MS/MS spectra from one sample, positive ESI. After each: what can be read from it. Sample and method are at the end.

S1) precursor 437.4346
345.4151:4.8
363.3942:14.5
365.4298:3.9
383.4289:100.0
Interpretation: Ion formula probably C29H57O2+. Another ion of the same compound would help confirm this. Much of the strong signal is not assigned to this ion. Eluted at 59.6 min.

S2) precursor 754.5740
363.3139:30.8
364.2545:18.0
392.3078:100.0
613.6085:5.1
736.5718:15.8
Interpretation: A weak lead: PE O-38:4, C43H80NO7P, [M+H]+. Estimated probability 0.58. Eluted at 59.6 min.
Peak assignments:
  363.3139 C23H41NO2+•

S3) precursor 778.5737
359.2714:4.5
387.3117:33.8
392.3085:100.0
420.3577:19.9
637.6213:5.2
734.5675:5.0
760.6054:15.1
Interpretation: Ion formula C45H81NO7P+; adduct and structure open. Likely class: Glycerophospholipids. This scan alone may not settle the call. Estimated probability 0.97. Eluted at 59.6 min.
Peak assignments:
  359.2714 C20H40O3P+

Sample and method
Organism or sample type: Homo sapiens
Mass spectrometer: LTQ Orbitrap Velos
Treatment: MERS-CoV delta35 mutant infection
Method: lipidomics, positive mode
Time: 7 hours
Material: Calu-3 2B4 cells
Study: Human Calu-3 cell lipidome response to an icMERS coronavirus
